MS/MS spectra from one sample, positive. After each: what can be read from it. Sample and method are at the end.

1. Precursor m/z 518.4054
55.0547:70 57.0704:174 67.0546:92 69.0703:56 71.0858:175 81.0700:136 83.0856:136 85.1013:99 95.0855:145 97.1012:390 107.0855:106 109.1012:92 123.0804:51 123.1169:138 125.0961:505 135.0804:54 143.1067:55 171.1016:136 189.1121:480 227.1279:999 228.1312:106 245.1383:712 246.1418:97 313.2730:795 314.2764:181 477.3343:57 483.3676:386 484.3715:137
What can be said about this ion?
Best ion formula, uncertain: C28H56NO7+. RT = 320 s.
Assigned peaks: m/z 55.0547 C4H7+; m/z 57.0704 C4H9+; m/z 67.0546 C5H7+; m/z 69.0703 C5H9+; m/z 71.0858 C5H11+; m/z 81.0700 C6H9+; m/z 83.0856 C6H11+; m/z 85.1013 C6H13+; m/z 95.0855 C7H11+; m/z 97.1012 C7H13+; m/z 107.0855 C8H11+; m/z 109.1012 C8H13+; m/z 123.1169 C9H15+; m/z 125.0961 C8H13O+; m/z 135.0804 C9H11O+; m/z 143.1067 C8H15O2+; m/z 171.1016 C9H15O3+; m/z 189.1121 C9H17O4+; m/z 227.1279 C12H19O4+; m/z 245.1383 C12H21O5+; m/z 313.2730 C19H37O3+; m/z 483.3676 C28H51O6+

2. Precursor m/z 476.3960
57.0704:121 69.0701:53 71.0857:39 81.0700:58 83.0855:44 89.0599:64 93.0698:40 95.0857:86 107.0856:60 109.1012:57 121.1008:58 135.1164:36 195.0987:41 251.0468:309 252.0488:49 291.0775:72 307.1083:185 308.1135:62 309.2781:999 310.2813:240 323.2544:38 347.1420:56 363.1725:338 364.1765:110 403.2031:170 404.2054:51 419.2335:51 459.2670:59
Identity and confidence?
Composition C26H54NO6+; not identified further. Some main peaks are unassigned, so the spectrum may be mixed. RT = 322 s

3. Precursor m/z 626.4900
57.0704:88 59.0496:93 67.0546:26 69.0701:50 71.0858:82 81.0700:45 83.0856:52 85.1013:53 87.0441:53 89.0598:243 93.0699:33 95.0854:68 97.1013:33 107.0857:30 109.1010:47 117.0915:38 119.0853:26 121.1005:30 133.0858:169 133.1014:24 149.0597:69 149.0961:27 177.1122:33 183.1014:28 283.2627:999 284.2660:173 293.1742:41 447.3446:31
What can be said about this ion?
By mass alone: 95.0854 C7H11+, 89.0598 C4H9O2+, 87.0441 C4H7O2+, 85.1013 C6H13+, 83.0856 C6H11+, 71.0858 C5H11+, 59.0496 C3H7O+, 57.0704 C4H9+. No formula scored well. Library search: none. RT = 315 s

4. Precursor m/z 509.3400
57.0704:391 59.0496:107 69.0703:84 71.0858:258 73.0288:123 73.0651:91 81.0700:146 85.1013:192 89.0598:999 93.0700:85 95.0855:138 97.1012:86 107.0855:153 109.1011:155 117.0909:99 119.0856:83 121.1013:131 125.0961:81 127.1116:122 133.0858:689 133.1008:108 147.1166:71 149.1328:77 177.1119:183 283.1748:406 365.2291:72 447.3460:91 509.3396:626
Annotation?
By mass alone: 149.1328 C11H17+, 147.1166 C11H15+, 133.1008 C10H13+, 121.1013 C9H13+, 119.0856 C9H11+, 109.1011 C8H13+, 107.0855 C8H11+, 97.1012 C7H13+, 95.0855 C7H11+, 93.0700 C7H9+, 89.0598 C4H9O2+, 85.1013 C6H13+, 81.0700 C6H9+, 73.0651 C4H9O+, 73.0288 C3H5O2+, 71.0858 C5H11+, 69.0703 C5H9+, 59.0496 C3H7O+, 57.0704 C4H9+. No formula scored well. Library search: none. RT = 317 s

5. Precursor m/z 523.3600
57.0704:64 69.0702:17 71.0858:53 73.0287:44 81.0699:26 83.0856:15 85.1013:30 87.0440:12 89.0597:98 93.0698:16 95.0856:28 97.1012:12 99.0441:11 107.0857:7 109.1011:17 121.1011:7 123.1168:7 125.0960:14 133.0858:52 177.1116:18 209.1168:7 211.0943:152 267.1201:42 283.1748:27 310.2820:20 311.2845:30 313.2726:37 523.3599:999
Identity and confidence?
Best ion formula, uncertain: C28H52NaO7+. RT = 320 s.
Assigned peaks: m/z 57.0704 C4H9+; m/z 69.0702 C5H9+; m/z 71.0858 C5H11+; m/z 73.0287 C3H5O2+; m/z 81.0699 C6H9+; m/z 83.0856 C6H11+; m/z 85.1013 C6H13+; m/z 87.0440 C4H7O2+; m/z 93.0698 C7H9+; m/z 95.0856 C7H11+; m/z 97.1012 C7H13+; m/z 99.0441 C5H7O2+; m/z 107.0857 C8H11+; m/z 109.1011 C8H13+; m/z 121.1011 C9H13+; m/z 123.1168 C9H15+; m/z 125.0960 C8H13O+; m/z 209.1168 C12H17O3+; m/z 211.0943 C9H16NaO4+; m/z 267.1201 C12H20NaO5+; m/z 283.1748 C12H27O7+; m/z 313.2726 C19H37O3+; m/z 523.3599 precursor

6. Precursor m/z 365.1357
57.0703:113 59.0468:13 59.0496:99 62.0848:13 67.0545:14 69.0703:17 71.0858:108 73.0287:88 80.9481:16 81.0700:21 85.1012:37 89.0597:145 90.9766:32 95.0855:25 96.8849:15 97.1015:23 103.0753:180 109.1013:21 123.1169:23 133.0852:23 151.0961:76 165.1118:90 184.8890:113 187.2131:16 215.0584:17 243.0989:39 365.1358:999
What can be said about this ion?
Best ion formula, uncertain: C20H22NaO5+. RT = 321 s.
Assigned peaks: m/z 57.0703 C4H9+; m/z 59.0496 C3H7O+; m/z 67.0545 C5H7+; m/z 69.0703 C5H9+; m/z 71.0858 C5H11+; m/z 73.0287 C3H5O2+; m/z 81.0700 C6H9+; m/z 85.1012 C6H13+; m/z 95.0855 C7H11+; m/z 97.1015 C7H13+; m/z 103.0753 C5H11O2+; m/z 109.1013 C8H13+; m/z 123.1169 C9H15+; m/z 151.0961 C6H15O4+; m/z 243.0989 C13H16NaO3+; m/z 365.1358 precursor

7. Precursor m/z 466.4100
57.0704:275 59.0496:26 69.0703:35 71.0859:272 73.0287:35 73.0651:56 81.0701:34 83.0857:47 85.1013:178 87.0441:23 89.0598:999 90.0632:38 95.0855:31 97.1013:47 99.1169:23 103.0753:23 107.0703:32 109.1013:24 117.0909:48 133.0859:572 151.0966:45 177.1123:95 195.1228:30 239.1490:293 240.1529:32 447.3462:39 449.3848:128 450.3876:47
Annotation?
Tentatively CCCCCCCCCCCCCCCOCCOCCOCCOCCOCCO or a related isomer (C25H52O6, [M+NH4]+). Class: Organooxygen compounds. RT = 320 s.
Assigned peaks: m/z 57.0704 C4H9+; m/z 71.0859 C5H11+; m/z 73.0651 C4H9O+; m/z 83.0857 C6H11+; m/z 85.1013 C6H13+; m/z 97.1013 C7H13+; m/z 117.0909 C6H13O2+; m/z 151.0966 C6H15O4+; m/z 239.1490 C10H23O6+; m/z 449.3848 C25H53O6+
Possible structures for C25H52O6 [M+NH4]+ (probability): 0.55 CCCCCCCCCCCCCCCOCCOCCOCCOCCOCCO; 0.45 not listed

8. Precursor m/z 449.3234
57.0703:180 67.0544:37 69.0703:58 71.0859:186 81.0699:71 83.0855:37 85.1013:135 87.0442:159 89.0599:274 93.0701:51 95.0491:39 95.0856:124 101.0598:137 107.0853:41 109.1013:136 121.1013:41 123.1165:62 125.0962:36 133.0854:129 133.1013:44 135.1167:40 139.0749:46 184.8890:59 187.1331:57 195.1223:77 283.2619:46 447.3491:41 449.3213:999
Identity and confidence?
Best ion formula, uncertain: C25H46NaO5+. RT = 321 s.
Assigned peaks: m/z 57.0703 C4H9+; m/z 67.0544 C5H7+; m/z 69.0703 C5H9+; m/z 71.0859 C5H11+; m/z 81.0699 C6H9+; m/z 83.0855 C6H11+; m/z 85.1013 C6H13+; m/z 87.0442 C4H7O2+; m/z 93.0701 C7H9+; m/z 95.0491 C6H7O+; m/z 95.0856 C7H11+; m/z 101.0598 C5H9O2+; m/z 107.0853 C8H11+; m/z 109.1013 C8H13+; m/z 121.1013 C9H13+; m/z 123.1165 C9H15+; m/z 125.0962 C8H13O+; m/z 133.1013 C10H13+; m/z 135.1167 C10H15+; m/z 139.0749 C8H11O2+; m/z 187.1331 C10H19O3+; m/z 195.1223 C8H19O5+; m/z 283.2619 C18H35O2+; m/z 449.3213 precursor

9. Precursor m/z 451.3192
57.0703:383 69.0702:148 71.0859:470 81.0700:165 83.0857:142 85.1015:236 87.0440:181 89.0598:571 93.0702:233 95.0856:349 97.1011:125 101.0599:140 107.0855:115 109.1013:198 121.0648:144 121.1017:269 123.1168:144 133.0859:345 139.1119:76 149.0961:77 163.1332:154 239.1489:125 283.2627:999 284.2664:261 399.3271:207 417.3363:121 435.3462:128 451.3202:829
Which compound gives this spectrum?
By mass alone: 163.1332 C8H19O3+, 123.1168 C9H15+, 121.1017 C9H13+, 109.1013 C8H13+, 107.0855 C8H11+, 101.0599 C5H9O2+, 97.1011 C7H13+, 95.0856 C7H11+, 93.0702 C7H9+, 89.0598 C4H9O2+, 87.0440 C4H7O2+, 85.1015 C6H13+, 83.0857 C6H11+, 81.0700 C6H9+, 71.0859 C5H11+, 69.0702 C5H9+, 57.0703 C4H9+. Ranked ion formulas (unconfirmed): C25H43N2O5+ (91% of fragment height). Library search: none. RT = 319 s

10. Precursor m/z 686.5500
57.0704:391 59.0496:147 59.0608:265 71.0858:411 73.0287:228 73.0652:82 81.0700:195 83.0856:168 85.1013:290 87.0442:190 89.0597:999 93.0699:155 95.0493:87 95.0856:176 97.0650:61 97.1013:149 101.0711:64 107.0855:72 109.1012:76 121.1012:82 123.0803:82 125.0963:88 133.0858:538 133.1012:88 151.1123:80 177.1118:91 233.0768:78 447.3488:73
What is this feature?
By mass alone: 151.1123 C10H15O+, 133.1012 C10H13+, 125.0963 C8H13O+, 121.1012 C9H13+, 109.1012 C8H13+, 107.0855 C8H11+, 101.0711 C4H9N2O+, 97.1013 C7H13+, 97.0650 C6H9O+, 95.0856 C7H11+, 95.0493 C6H7O+, 93.0699 C7H9+, 89.0597 C4H9O2+, 87.0442 C4H7O2+, 85.1013 C6H13+, 83.0856 C6H11+, 81.0700 C6H9+, 73.0652 C4H9O+, 73.0287 C3H5O2+, 71.0858 C5H11+, 59.0608 C2H7N2+, 59.0496 C3H7O+, 57.0704 C4H9+. No formula scored well. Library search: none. RT = 317 s

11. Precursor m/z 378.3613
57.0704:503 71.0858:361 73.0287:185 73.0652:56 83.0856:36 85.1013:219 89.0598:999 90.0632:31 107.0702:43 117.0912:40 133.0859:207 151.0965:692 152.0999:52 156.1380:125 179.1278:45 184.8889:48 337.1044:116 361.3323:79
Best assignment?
By mass alone: 89.0598 C4H9O2+, 85.1013 C6H13+, 73.0652 C4H9O+, 73.0287 C3H5O2+, 71.0858 C5H11+, 57.0704 C4H9+. No formula scored well. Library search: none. RT = 321 s

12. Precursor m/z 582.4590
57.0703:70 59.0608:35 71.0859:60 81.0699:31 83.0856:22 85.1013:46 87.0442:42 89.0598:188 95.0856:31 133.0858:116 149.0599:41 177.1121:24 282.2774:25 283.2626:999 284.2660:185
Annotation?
Likely CCCCCCCCCCCCCCCC(=O)OCCOCCOCCOCCOCCOCCOCCO or a close isomer (C30H60O9, [M+NH4]+). RT = 316 s.
Assigned peaks: m/z 57.0703 C4H9+; m/z 71.0859 C5H11+; m/z 85.1013 C6H13+; m/z 87.0442 C4H7O2+; m/z 89.0598 C4H9O2+; m/z 133.0858 C6H13O3+; m/z 149.0599 C9H9O2+; m/z 283.2626 C18H35O2+
Possible structures for C30H60O9 [M+NH4]+ (probability): 0.71 CCCCCCCCCCCCCCCC(=O)OCCOCCOCCOCCOCCOCCOCCO; 0.29 not listed

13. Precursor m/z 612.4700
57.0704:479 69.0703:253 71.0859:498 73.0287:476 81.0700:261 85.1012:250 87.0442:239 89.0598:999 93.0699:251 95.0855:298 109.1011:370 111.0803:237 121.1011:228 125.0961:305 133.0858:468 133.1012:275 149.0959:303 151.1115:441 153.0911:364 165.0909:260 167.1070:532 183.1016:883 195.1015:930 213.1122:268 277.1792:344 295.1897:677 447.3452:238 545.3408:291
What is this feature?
Likely formula C31H62O10 ([M+NH4]+, ion C31H66NO10+). This scan alone may not settle the call. RT = 320 s.
Assigned peaks: m/z 57.0704 C4H9+; m/z 69.0703 C5H9+; m/z 71.0859 C5H11+; m/z 73.0287 C3H5O2+; m/z 81.0700 C6H9+; m/z 85.1012 C6H13+; m/z 87.0442 C4H7O2+; m/z 89.0598 C4H9O2+; m/z 93.0699 C7H9+; m/z 95.0855 C7H11+; m/z 109.1011 C8H13+; m/z 111.0803 C7H11O+; m/z 121.1011 C9H13+; m/z 125.0961 C8H13O+; m/z 133.0858 C6H13O3+; m/z 133.1012 C10H13+; m/z 149.0959 C10H13O+; m/z 151.1115 C10H15O+; m/z 153.0911 C9H13O2+; m/z 165.0909 C10H13O2+; m/z 167.1070 C10H15O2+; m/z 183.1016 C10H15O3+; m/z 195.1015 C11H15O3+; m/z 213.1122 C11H17O4+; m/z 277.1792 C17H25O3+; m/z 295.1897 C17H27O4+

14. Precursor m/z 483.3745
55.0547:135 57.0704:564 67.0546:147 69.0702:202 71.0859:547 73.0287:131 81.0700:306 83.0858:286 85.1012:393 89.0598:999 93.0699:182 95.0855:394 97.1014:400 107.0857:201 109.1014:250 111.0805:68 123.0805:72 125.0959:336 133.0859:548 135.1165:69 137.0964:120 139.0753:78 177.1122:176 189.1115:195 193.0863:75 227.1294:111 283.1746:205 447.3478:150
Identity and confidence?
By mass alone: 137.0964 C9H13O+, 135.1165 C10H15+, 109.1014 C8H13+, 107.0857 C8H11+, 97.1014 C7H13+, 95.0855 C7H11+, 93.0699 C7H9+, 89.0598 C4H9O2+, 85.1012 C6H13+, 83.0858 C6H11+, 81.0700 C6H9+, 73.0287 C3H5O2+, 71.0859 C5H11+, 69.0702 C5H9+, 67.0546 C5H7+, 57.0704 C4H9+, 55.0547 C4H7+. No formula scored well. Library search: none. RT = 322 s

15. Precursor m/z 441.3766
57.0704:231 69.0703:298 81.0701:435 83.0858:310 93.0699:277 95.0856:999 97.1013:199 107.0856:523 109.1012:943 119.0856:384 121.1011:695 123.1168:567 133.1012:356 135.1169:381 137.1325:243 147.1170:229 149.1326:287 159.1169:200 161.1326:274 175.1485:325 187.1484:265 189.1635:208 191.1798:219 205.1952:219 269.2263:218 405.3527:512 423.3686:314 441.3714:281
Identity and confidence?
By mass alone: 161.1326 C12H17+, 159.1169 C12H15+, 149.1326 C11H17+, 147.1170 C11H15+, 137.1325 C10H17+, 135.1169 C10H15+, 133.1012 C10H13+, 123.1168 C9H15+, 121.1011 C9H13+, 119.0856 C9H11+, 109.1012 C8H13+, 107.0856 C8H11+, 97.1013 C7H13+, 95.0856 C7H11+, 93.0699 C7H9+, 83.0858 C6H11+, 81.0701 C6H9+, 69.0703 C5H9+, 57.0704 C4H9+. Ranked ion formulas (unconfirmed): C27H53O2S+ (96% of fragment height). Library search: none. RT = 318 s

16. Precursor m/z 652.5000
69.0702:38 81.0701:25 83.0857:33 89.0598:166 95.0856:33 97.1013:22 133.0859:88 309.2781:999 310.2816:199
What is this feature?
Tentatively CCCCCCCCC=CCCCCCCCC(=O)OCCOCCOCCOCCOCCOCCOCCOCCO or a related isomer (C34H66O10, [M+NH4]+). Class: Fatty Acyls. RT = 318 s.
Assigned peaks: m/z 309.2781 C20H37O2+
Possible structures for C34H66O10 [M+NH4]+ (probability): 0.59 CCCCCCCCC=CCCCCCCCC(=O)OCCOCCOCCOCCOCCOCCOCCOCCO; 0.41 not listed

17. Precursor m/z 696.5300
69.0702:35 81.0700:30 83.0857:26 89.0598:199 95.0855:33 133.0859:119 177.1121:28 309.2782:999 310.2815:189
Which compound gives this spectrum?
Tentatively CCCCCCCCC=CCCCCCCCC(=O)OCCOCCOCCOCCOCCOCCOCCOCCOCCO or a related isomer (C36H70O11, [M+NH4]+). Class: Fatty Acyls. RT = 317 s.
Assigned peaks: m/z 89.0598 C4H9O2+; m/z 133.0859 C6H13O3+; m/z 309.2782 C20H37O2+
Possible structures for C36H70O11 [M+NH4]+ (probability): 0.65 CCCCCCCCC=CCCCCCCCC(=O)OCCOCCOCCOCCOCCOCCOCCOCCOCCO; 0.35 not listed

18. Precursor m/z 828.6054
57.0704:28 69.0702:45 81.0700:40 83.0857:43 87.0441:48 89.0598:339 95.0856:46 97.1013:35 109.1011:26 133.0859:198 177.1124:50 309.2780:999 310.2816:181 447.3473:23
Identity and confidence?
Tentatively CCCCCCCCC=CCCCCCCCC(=O)OCCOCCOCCOCCOCCOCCOCCOCCOCCOCCOCCOCCO or a related isomer (C42H82O14, [M+NH4]+). RT = 315 s.
Assigned peaks: m/z 69.0702 C5H9+; m/z 83.0857 C6H11+; m/z 87.0441 C4H7O2+; m/z 89.0598 C4H9O2+; m/z 95.0856 C7H11+; m/z 133.0859 C6H13O3+; m/z 177.1124 C8H17O4+; m/z 309.2780 C20H37O2+
Possible structures for C42H82O14 [M+NH4]+ (probability): 0.69 CCCCCCCCC=CCCCCCCCC(=O)OCCOCCOCCOCCOCCOCCOCCOCCOCCOCCOCCOCCO; 0.31 not listed

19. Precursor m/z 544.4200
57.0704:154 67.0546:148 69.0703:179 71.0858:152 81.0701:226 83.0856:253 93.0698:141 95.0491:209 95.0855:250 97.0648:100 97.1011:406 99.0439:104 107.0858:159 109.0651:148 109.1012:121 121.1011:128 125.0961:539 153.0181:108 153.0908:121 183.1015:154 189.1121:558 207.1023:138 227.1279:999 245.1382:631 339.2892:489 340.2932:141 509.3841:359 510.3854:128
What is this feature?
Best ion formula, uncertain: C30H58NO7+. RT = 322 s.
Assigned peaks: m/z 57.0704 C4H9+; m/z 67.0546 C5H7+; m/z 69.0703 C5H9+; m/z 71.0858 C5H11+; m/z 81.0701 C6H9+; m/z 83.0856 C6H11+; m/z 93.0698 C7H9+; m/z 95.0491 C6H7O+; m/z 95.0855 C7H11+; m/z 97.0648 C6H9O+; m/z 97.1011 C7H13+; m/z 99.0439 C5H7O2+; m/z 107.0858 C8H11+; m/z 109.0651 C7H9O+; m/z 109.1012 C8H13+; m/z 121.1011 C9H13+; m/z 125.0961 C8H13O+; m/z 153.0181 C7H5O4+; m/z 153.0908 C9H13O2+; m/z 183.1015 C10H15O3+; m/z 189.1121 C9H17O4+; m/z 207.1023 C12H15O3+; m/z 227.1279 C12H19O4+; m/z 245.1382 C12H21O5+; m/z 339.2892 C21H39O3+; m/z 509.3841 C30H53O6+

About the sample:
Organism: Homo sapiens
Instrument: Q Exactive
Study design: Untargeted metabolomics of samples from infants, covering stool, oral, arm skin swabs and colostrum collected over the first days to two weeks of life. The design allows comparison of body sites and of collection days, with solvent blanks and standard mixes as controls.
Time: day 3
Extract: ethanol-water (9:1)
Material: arm skin swab
Method: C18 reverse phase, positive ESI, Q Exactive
